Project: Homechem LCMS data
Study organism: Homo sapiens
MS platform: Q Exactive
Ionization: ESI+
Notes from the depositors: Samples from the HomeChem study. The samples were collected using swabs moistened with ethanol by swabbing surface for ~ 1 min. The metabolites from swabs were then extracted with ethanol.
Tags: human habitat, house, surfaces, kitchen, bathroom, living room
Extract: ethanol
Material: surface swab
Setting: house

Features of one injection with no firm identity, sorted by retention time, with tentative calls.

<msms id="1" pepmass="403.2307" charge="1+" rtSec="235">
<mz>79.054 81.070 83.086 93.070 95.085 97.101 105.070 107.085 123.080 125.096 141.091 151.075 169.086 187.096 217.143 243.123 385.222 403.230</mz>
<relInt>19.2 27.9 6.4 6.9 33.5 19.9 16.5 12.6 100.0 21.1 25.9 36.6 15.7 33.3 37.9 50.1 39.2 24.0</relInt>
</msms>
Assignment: Ranked ion formulas (unconfirmed): C20H35O8+ (score 0.80, explains 100%). Top candidate: [M+H]+ of C20H34O8. Assuming C20H35O8+: fragments: 385.222 C20H33O7+, 243.123 C12H19O5+, 217.143 C11H21O4+, 187.096 C9H15O4+, 169.086 C9H13O3+, 151.075 C9H11O2+, 141.091 C8H13O2+, 123.080 C8H11O+, 107.085 C8H11+, 105.070 C8H9+, 97.101 C7H13+, 95.085 C7H11+, 93.070 C7H9+, 83.086 C6H11+, 81.070 C6H9+, 79.054 C6H7+. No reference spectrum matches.

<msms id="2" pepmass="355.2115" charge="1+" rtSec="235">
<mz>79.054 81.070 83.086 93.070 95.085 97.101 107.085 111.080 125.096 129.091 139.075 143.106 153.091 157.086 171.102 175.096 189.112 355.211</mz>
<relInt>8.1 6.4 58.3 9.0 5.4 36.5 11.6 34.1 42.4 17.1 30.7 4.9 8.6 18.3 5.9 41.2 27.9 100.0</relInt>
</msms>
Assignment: Best ion formula, uncertain: C19H31O6+. Estimated probability 0.88.
Peaks: 355.211 C19H31O6+ (precursor); 189.112 C9H17O4+; 175.096 C8H15O4+; 171.102 C9H15O3+; 157.086 C8H13O3+; 153.091 C9H13O2+; 143.106 C8H15O2+; 139.075 C8H11O2+; 129.091 C7H13O2+; 111.080 C7H11O+; 107.085 C8H11+; 97.101 C7H13+; 95.085 C7H11+; 93.070 C7H9+; 83.086 C6H11+; 81.070 C6H9+; 79.054 C6H7+

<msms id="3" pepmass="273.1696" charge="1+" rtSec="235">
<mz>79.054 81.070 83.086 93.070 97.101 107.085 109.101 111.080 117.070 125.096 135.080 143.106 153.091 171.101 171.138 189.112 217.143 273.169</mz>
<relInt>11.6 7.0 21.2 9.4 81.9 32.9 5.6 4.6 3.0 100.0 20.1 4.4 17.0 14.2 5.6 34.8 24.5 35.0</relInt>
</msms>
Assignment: Ion C14H25O5+, likely [M+H]+ of C14H24O5; structure open. Estimated probability 0.84.
Peaks: 273.169 C14H25O5+ (precursor); 217.143 C11H21O4+; 189.112 C9H17O4+; 171.138 C10H19O2+; 171.101 C9H15O3+; 153.091 C9H13O2+; 143.106 C8H15O2+; 111.080 C7H11O+; 109.101 C8H13+; 107.085 C8H11+; 97.101 C7H13+; 93.070 C7H9+; 83.086 C6H11+; 81.070 C6H9+; 79.054 C6H7+

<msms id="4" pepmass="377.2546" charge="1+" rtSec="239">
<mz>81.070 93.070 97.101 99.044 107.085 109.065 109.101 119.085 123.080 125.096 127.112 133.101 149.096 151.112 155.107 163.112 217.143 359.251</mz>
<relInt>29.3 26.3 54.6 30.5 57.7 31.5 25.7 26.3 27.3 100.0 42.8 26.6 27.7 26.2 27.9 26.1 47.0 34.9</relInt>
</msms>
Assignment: By mass alone: 163.112 C11H15O+, 155.107 C9H15O2+, 151.112 C10H15O+, 149.096 C10H13O+, 133.101 C10H13+, 127.112 C8H15O+, 123.080 C8H11O+, 119.085 C9H11+, 109.101 C8H13+, 109.065 C7H9O+, 107.085 C8H11+, 99.044 C5H7O2+, 97.101 C7H13+, 93.070 C7H9+, 81.070 C6H9+. Ranked ion formulas (unconfirmed): C20H33N4O3+ (score 0.47, explains 89%). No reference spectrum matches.

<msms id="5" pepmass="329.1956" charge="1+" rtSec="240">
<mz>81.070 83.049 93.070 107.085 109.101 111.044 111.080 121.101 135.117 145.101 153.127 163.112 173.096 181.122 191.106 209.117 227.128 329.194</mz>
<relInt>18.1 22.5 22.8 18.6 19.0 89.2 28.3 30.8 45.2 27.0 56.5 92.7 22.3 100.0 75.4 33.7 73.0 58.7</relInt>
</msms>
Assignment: Best ion formula, uncertain: C17H29O6+. This spectrum alone may not be enough to confirm it. Estimated probability 0.57.
Peaks: 329.194 C17H29O6+ (precursor); 227.128 C12H19O4+; 209.117 C12H17O3+; 181.122 C11H17O2+; 173.096 C12H13O+; 163.112 C11H15O+; 153.127 C10H17O+; 145.101 C11H13+; 135.117 C10H15+; 121.101 C9H13+; 111.080 C7H11O+; 111.044 C6H7O2+; 109.101 C8H13+; 107.085 C8H11+; 93.070 C7H9+; 83.049 C5H7O+; 81.070 C6H9+

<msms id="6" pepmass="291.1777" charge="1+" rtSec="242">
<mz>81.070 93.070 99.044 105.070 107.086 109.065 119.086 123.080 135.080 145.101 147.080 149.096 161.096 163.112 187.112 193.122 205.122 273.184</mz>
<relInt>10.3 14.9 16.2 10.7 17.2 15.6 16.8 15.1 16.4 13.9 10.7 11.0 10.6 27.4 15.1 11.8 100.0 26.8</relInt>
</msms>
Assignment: By mass alone: 163.112 C11H15O+, 149.096 C10H13O+, 145.101 C11H13+, 123.080 C8H11O+, 119.086 C9H11+, 109.065 C7H9O+, 107.086 C8H11+, 105.070 C8H9+, 93.070 C7H9+, 81.070 C6H9+. No confident formula. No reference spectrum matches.

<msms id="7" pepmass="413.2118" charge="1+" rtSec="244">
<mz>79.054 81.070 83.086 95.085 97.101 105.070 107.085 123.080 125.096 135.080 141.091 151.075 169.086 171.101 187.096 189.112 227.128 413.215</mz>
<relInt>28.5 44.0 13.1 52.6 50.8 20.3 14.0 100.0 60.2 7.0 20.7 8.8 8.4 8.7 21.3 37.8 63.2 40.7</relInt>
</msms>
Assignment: [M+NH4]+ of C20H29NO5S; best candidate, uncertain: latrunculin B, CC1=CC(=O)OC2CC(CCC(C)C=CCC1)OC(O)(C1CSC(=O)N1)C2. This scan alone may not settle the call. Estimated probability 0.53.
Chance of each structure for C20H29NO5S [M+NH4]+: latrunculin B, CC1=CC(=O)OC2CC(CCC(C)C=CCC1)OC(O)(C1CSC(=O)N1)C2 0.53; not listed 0.47
Peaks: 227.128 C12H19O4+; 189.112 C9H17O4+; 187.096 C9H15O4+; 171.101 C9H15O3+; 169.086 C9H13O3+; 151.075 C9H11O2+; 141.091 C8H13O2+; 123.080 C8H11O+; 107.085 C8H11+; 105.070 C8H9+; 97.101 C7H13+; 95.085 C7H11+; 83.086 C6H11+; 81.070 C6H9+; 79.054 C6H7+

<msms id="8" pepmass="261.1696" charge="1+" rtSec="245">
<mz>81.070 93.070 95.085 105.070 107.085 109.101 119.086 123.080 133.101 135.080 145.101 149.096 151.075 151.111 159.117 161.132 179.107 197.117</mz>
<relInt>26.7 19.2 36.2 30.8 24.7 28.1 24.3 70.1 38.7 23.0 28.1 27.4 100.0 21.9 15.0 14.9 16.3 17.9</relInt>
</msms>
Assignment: Ion C13H25O5+, likely [M+H]+ of C13H24O5; structure open. Class: Fatty Acyls. This scan alone may not settle the call. Estimated probability 0.91.
Chance of each structure for C13H24O5 [M+H]+: CCOC(=O)CCCCC(O)CCC(=O)OCC (in silico) 0.11; not listed 0.89
Peaks: 197.117 C11H17O3+; 179.107 C11H15O2+; 161.132 C12H17+; 159.117 C12H15+; 151.111 C10H15O+; 149.096 C10H13O+; 145.101 C11H13+; 133.101 C10H13+; 123.080 C8H11O+; 119.086 C9H11+; 109.101 C8H13+; 107.085 C8H11+; 105.070 C8H9+; 95.085 C7H11+; 93.070 C7H9+; 81.070 C6H9+

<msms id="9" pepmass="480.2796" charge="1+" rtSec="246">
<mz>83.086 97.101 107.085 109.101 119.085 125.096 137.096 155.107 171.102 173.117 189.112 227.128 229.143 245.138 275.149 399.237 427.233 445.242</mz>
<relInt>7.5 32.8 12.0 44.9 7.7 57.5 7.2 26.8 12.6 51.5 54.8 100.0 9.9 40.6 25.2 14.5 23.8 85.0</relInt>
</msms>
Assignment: Best ion formula, uncertain: C22H42NO10+.
Peaks: 445.242 C22H37O9+; 427.233 C22H35O8+; 399.237 C21H35O7+; 275.149 C13H23O6+; 245.138 C12H21O5+; 229.143 C12H21O4+; 227.128 C12H19O4+; 189.112 C9H17O4+; 173.117 C9H17O3+; 171.102 C9H15O3+; 155.107 C9H15O2+; 137.096 C9H13O+; 119.085 C9H11+; 109.101 C8H13+; 107.085 C8H11+; 97.101 C7H13+; 83.086 C6H11+

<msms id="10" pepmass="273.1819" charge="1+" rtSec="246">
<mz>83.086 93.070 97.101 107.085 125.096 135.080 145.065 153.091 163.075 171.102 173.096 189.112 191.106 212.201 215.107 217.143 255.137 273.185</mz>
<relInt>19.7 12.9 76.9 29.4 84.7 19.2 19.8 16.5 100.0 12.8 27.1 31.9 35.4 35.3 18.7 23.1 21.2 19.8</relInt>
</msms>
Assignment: By mass alone: 171.102 C9H15O3+, 153.091 C9H13O2+, 107.085 C8H11+, 97.101 C7H13+, 93.070 C7H9+, 83.086 C6H11+. No confident formula. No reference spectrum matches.

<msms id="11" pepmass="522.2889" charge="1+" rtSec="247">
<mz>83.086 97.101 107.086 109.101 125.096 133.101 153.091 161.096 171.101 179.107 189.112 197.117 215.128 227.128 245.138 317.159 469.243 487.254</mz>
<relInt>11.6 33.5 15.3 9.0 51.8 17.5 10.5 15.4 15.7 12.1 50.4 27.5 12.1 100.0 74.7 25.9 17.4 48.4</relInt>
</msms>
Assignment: Best ion formula, uncertain: C24H44NO11+.
Peaks: 487.254 C24H39O10+; 469.243 C24H37O9+; 317.159 C15H25O7+; 245.138 C12H21O5+; 227.128 C12H19O4+; 215.128 C11H19O4+; 197.117 C11H17O3+; 189.112 C9H17O4+; 179.107 C11H15O2+; 171.101 C9H15O3+; 161.096 C11H13O+; 153.091 C9H13O2+; 133.101 C10H13+; 109.101 C8H13+; 107.086 C8H11+; 97.101 C7H13+; 83.086 C6H11+

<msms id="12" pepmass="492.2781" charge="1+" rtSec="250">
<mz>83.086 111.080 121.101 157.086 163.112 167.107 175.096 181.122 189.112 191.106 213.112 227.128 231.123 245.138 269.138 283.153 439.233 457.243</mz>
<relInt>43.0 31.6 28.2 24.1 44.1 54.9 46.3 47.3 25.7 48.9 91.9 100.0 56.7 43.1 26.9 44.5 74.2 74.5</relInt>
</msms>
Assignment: Best ion formula, uncertain: C23H42NO10+.
Peaks: 457.243 C23H37O9+; 439.233 C23H35O8+; 283.153 C15H23O5+; 269.138 C14H21O5+; 245.138 C12H21O5+; 231.123 C11H19O5+; 227.128 C12H19O4+; 213.112 C11H17O4+; 191.106 C12H15O2+; 189.112 C9H17O4+; 181.122 C11H17O2+; 175.096 C8H15O4+; 167.107 C10H15O2+; 163.112 C11H15O+; 157.086 C8H13O3+; 121.101 C9H13+; 111.080 C7H11O+; 83.086 C6H11+

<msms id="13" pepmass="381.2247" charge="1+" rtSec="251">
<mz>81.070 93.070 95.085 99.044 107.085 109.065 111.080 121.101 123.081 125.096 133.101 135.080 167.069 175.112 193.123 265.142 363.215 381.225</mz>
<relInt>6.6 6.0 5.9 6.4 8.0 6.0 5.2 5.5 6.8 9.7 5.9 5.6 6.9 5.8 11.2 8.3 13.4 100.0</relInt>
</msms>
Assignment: Best ion formula, uncertain: C19H34NaO6+. This ion alone may not settle the call. Estimated probability 0.66.
Peaks: 381.225 C19H34NaO6+ (precursor); 363.215 C19H32NaO5+; 265.142 C13H22NaO4+; 193.123 C12H17O2+; 175.112 C12H15O+; 167.069 C9H11O3+; 133.101 C10H13+; 123.081 C8H11O+; 121.101 C9H13+; 111.080 C7H11O+; 109.065 C7H9O+; 107.085 C8H11+; 99.044 C5H7O2+; 95.085 C7H11+; 93.070 C7H9+; 81.070 C6H9+

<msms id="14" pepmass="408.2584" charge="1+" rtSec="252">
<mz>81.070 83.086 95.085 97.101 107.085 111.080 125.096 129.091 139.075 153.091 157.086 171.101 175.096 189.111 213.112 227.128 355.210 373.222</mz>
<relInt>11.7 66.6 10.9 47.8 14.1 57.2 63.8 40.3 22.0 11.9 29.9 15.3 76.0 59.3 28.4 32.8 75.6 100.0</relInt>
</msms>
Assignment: Best ion formula, uncertain: C19H38NO8+.
Peaks: 373.222 C19H33O7+; 355.210 C19H31O6+; 213.112 C11H17O4+; 189.111 C9H17O4+; 175.096 C8H15O4+; 171.101 C9H15O3+; 157.086 C8H13O3+; 153.091 C9H13O2+; 139.075 C8H11O2+; 129.091 C7H13O2+; 111.080 C7H11O+; 107.085 C8H11+; 97.101 C7H13+; 95.085 C7H11+; 83.086 C6H11+; 81.070 C6H9+

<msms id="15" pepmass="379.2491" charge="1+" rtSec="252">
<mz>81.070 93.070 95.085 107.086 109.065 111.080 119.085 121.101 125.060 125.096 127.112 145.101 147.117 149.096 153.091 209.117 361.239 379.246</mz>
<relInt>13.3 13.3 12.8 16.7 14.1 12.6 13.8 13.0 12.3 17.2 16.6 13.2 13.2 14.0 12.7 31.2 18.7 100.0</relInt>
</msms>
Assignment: Ion C22H35O5+, likely [M+H]+ of C22H34O5; structure open. Estimated probability 0.76.
Peaks: 379.246 C22H35O5+ (precursor); 209.117 C12H17O3+; 153.091 C9H13O2+; 149.096 C10H13O+; 147.117 C11H15+; 145.101 C11H13+; 127.112 C8H15O+; 125.060 C7H9O2+; 121.101 C9H13+; 119.085 C9H11+; 111.080 C7H11O+; 109.065 C7H9O+; 107.086 C8H11+; 95.085 C7H11+; 93.070 C7H9+; 81.070 C6H9+

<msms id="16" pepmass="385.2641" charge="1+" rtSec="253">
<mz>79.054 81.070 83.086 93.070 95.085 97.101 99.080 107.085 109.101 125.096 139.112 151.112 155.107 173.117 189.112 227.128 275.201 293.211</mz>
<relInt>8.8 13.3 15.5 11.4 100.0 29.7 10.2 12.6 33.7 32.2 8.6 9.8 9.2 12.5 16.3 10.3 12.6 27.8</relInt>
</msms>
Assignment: By mass alone: 173.117 C9H17O3+, 155.107 C9H15O2+, 151.112 C10H15O+, 139.112 C9H15O+, 109.101 C8H13+, 107.085 C8H11+, 99.080 C6H11O+, 97.101 C7H13+, 95.085 C7H11+, 93.070 C7H9+, 83.086 C6H11+, 81.070 C6H9+, 79.054 C6H7+. No confident formula. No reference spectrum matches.

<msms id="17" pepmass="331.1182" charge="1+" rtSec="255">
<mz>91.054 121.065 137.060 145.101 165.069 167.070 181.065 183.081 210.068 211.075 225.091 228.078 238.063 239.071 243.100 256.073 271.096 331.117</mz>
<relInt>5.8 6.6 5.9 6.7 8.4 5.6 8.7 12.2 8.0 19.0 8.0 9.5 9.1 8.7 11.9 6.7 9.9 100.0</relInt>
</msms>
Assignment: Ion C18H19O6+, likely [M+H]+ of C18H18O6; structure open. Estimated probability 0.73.
Peaks: 331.117 C18H19O6+ (precursor); 271.096 C16H15O4+; 256.073 C15H12O4+•; 239.071 C15H11O3+; 238.063 C15H10O3+•; 228.078 C14H12O3+•; 225.091 C15H13O2+; 211.075 C14H11O2+; 183.081 C13H11O+; 181.065 C13H9O+; 167.070 C9H11O3+; 165.069 C13H9+; 145.101 C11H13+; 137.060 C8H9O2+; 121.065 C8H9O+; 91.054 C7H7+

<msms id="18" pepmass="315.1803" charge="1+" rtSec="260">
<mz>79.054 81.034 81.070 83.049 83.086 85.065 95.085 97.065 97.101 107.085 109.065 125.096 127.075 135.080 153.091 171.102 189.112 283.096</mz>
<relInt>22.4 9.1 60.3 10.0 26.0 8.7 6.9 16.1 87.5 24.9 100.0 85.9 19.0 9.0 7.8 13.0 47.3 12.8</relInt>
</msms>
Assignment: Ion C16H27O6+, likely [M+H]+ of C16H26O6; structure open. Estimated probability 0.83.
Peaks: 189.112 C9H17O4+; 171.102 C9H15O3+; 153.091 C9H13O2+; 127.075 C7H11O2+; 109.065 C7H9O+; 107.085 C8H11+; 97.101 C7H13+; 97.065 C6H9O+; 95.085 C7H11+; 85.065 C5H9O+; 83.086 C6H11+; 83.049 C5H7O+; 81.070 C6H9+; 81.034 C5H5O+; 79.054 C6H7+

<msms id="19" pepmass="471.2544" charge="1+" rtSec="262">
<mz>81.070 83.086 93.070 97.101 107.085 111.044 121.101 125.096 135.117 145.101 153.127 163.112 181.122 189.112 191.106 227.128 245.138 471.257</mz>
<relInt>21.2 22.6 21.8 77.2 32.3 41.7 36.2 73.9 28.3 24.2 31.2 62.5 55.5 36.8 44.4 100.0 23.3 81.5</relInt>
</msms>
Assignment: Ranked ion formulas (unconfirmed): C19H39N2O11+ (score 0.60, explains 100%); C31H35O4+ (score 0.25, explains 96%). Top candidate: [M+H]+ of C19H38N2O11. Assuming C19H39N2O11+: fragment formulas: 245.138 C12H21O5+, 227.128 C12H19O4+, 191.106 C12H15O2+, 189.112 C9H17O4+, 181.122 C11H17O2+, 163.112 C11H15O+, 153.127 C10H17O+, 145.101 C11H13+, 135.117 C10H15+, 121.101 C9H13+, 111.044 C6H7O2+, 107.085 C8H11+, 97.101 C7H13+, 93.070 C7H9+, 83.086 C6H11+, 81.070 C6H9+. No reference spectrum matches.

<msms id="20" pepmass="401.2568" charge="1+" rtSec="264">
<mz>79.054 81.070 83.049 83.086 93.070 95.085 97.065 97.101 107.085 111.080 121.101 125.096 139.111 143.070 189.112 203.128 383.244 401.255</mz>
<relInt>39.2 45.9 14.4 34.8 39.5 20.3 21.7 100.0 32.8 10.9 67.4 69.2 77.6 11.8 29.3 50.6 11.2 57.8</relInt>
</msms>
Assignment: By mass alone: 143.070 C7H11O3+, 139.111 C9H15O+, 121.101 C9H13+, 111.080 C7H11O+, 107.085 C8H11+, 97.101 C7H13+, 97.065 C6H9O+, 95.085 C7H11+, 93.070 C7H9+, 83.086 C6H11+, 83.049 C5H7O+, 81.070 C6H9+, 79.054 C6H7+. No confident formula. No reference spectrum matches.

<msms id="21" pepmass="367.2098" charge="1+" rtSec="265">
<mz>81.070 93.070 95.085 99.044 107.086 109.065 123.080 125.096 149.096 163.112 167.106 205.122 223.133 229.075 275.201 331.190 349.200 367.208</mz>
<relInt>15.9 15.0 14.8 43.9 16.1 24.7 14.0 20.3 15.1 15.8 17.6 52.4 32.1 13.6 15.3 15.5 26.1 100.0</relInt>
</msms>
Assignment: Neutral losses: H2O to 349.200. Ranked ion formulas (unconfirmed): C20H31O6+ (score 0.86, explains 96%). Assuming C20H31O6+: main product ions: 349.200 C20H29O5+, 331.190 C20H27O4+, 275.201 C18H27O2+, 223.133 C13H19O3+, 205.122 C13H17O2+, 167.106 C10H15O2+, 163.112 C11H15O+, 149.096 C10H13O+, 123.080 C8H11O+, 109.065 C7H9O+, 107.086 C8H11+, 99.044 C5H7O2+, 95.085 C7H11+, 93.070 C7H9+, 81.070 C6H9+. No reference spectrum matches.

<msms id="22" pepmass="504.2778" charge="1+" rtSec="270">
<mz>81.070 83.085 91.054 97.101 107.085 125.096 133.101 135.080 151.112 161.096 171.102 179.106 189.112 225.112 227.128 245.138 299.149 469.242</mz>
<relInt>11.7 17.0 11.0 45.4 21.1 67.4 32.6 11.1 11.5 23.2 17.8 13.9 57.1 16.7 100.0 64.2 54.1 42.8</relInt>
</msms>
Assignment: Neutral losses: H2O + NH3 to 469.242. By mass alone: 171.102 C9H15O3+, 151.112 C10H15O+, 133.101 C10H13+, 107.085 C8H11+, 97.101 C7H13+, 91.054 C7H7+, 83.085 C6H11+, 81.070 C6H9+. Ranked ion formulas (unconfirmed): C24H42NO10+ (score 0.25, explains 100%). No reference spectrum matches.

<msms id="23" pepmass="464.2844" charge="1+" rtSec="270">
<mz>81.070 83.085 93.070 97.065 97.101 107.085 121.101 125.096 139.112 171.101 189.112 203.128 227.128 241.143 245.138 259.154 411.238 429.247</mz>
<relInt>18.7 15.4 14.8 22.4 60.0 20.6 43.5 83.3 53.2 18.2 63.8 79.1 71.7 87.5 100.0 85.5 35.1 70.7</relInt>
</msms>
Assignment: Best ion formula, uncertain: C22H42NO9+.
Peaks: 429.247 C22H37O8+; 411.238 C22H35O7+; 259.154 C13H23O5+; 245.138 C12H21O5+; 241.143 C13H21O4+; 227.128 C12H19O4+; 203.128 C10H19O4+; 189.112 C9H17O4+; 171.101 C9H15O3+; 139.112 C9H15O+; 121.101 C9H13+; 107.085 C8H11+; 97.101 C7H13+; 97.065 C6H9O+; 93.070 C7H9+; 83.085 C6H11+; 81.070 C6H9+

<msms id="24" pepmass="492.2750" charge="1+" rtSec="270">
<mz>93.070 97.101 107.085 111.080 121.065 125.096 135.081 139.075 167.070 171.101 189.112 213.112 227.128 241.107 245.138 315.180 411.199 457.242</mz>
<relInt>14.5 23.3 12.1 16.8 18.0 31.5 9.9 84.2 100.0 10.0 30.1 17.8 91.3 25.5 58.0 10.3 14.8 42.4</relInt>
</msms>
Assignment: By mass alone: 121.065 C8H9O+, 111.080 C7H11O+, 107.085 C8H11+, 97.101 C7H13+, 93.070 C7H9+. Ranked ion formulas (unconfirmed): C30H38NO5+ (score 0.34, explains 87%). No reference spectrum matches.

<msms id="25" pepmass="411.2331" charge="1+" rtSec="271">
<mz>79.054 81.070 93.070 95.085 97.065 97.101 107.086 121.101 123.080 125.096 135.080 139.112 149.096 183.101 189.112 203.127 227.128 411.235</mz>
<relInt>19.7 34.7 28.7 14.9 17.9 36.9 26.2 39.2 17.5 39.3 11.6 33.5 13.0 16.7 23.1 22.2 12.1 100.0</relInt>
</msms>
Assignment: By mass alone: 149.096 C10H13O+, 139.112 C9H15O+, 123.080 C8H11O+, 121.101 C9H13+, 107.086 C8H11+, 97.101 C7H13+, 97.065 C6H9O+, 95.085 C7H11+, 93.070 C7H9+, 81.070 C6H9+, 79.054 C6H7+. No confident formula. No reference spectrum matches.
